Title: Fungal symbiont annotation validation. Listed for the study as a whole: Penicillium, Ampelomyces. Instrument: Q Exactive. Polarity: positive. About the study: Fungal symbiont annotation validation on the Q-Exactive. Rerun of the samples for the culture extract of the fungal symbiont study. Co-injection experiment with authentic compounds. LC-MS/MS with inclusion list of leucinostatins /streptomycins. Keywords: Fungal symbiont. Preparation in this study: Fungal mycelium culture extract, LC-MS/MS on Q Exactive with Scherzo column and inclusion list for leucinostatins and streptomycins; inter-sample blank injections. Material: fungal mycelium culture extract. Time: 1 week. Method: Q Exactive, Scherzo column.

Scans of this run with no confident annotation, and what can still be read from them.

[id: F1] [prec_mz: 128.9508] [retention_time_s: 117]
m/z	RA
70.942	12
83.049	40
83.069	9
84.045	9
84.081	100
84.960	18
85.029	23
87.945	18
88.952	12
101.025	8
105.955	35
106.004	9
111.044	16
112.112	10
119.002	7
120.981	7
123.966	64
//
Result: Mass differences fit CO2 to 84.960.

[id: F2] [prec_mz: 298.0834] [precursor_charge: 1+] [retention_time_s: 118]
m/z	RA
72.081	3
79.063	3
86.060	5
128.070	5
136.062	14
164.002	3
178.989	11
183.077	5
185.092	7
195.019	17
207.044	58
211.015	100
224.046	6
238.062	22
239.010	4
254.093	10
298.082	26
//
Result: Mass differences fit C2H4O2 to 238.062. Low-mass fragments fit 128.070 C6H10NO2+.

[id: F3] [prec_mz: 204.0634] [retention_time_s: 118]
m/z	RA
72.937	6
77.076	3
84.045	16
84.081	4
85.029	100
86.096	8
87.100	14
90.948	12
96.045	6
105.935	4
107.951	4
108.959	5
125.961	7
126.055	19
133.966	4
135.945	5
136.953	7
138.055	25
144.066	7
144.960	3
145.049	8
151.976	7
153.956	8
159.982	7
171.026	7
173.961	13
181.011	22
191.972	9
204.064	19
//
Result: [M+Na]+ of C9H11NO3, probably Tyrosine, NC(Cc1ccc(O)cc1)C(=O)O. Class: Carboxylic acids and derivatives. Another ion of the same compound would help confirm this. Estimated probability 0.86.
Peaks:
  204.064: C9H11NNaO3+ precursor
  144.066: C6H10NO3+
  138.055: C7H8NO2+
  126.055: C6H8NO2+
  96.045: C5H6NO+
  85.029: C4H5O2+
  84.081: C5H10N+
  84.045: C4H6NO+

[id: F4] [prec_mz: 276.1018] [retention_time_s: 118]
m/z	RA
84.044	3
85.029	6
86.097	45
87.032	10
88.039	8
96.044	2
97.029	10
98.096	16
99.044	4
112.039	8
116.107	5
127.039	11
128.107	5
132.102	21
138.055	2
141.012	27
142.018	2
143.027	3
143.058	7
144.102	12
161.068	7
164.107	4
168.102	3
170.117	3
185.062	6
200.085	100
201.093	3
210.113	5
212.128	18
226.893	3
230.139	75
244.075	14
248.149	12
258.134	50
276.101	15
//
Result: Mass differences fit CH4O to 244.075. Low-mass fragments fit 144.102 C7H14NO2+, 132.102 C6H14NO2+, 128.107 C7H14NO+, 127.039 C6H7O3+, 112.039 C5H6NO2+, 98.096 C6H12N+, 97.029 C5H5O2+, 88.039 C3H6NO2+, 86.097 C5H12N+, 85.029 C4H5O2+.

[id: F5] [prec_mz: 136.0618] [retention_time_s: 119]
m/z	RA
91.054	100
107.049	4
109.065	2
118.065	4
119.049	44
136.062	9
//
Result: Composition C5H6N5+; not identified further. Much of the strong signal is not assigned to this ion.

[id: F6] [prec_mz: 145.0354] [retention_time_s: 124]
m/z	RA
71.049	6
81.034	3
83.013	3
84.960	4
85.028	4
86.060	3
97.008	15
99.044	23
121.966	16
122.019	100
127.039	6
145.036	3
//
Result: Low-mass fragments fit 99.044 C5H7O2+, 71.049 C4H7O+.

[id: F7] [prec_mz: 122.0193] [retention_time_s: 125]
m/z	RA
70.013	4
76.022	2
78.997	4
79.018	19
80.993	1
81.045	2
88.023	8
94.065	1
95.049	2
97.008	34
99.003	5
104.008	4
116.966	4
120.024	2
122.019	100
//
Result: Mass differences fit H2O to 104.008.

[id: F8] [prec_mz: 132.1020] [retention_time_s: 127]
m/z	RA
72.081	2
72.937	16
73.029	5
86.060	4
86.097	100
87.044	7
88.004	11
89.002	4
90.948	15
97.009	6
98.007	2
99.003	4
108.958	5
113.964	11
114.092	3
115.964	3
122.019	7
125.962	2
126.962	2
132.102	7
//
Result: [M+H]+ of C6H13NO2; a weak lead is Leucine, CC(C)CC(N)C(=O)O or something close to it. Class: Carboxylic acids and derivatives. Estimated probability 0.67.
Candidates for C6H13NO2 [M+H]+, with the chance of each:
  Leucine, CC(C)CC(N)C(=O)O (67%)
  Isoleucine, CCC(C)C(N)C(=O)O (6%)
  none of these (27%)
Peaks:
  132.102: C6H14NO2+ precursor
  87.044: C4H7O2+
  86.097: C5H12N+
  86.060: C4H8NO+
  73.029: C3H5O2+
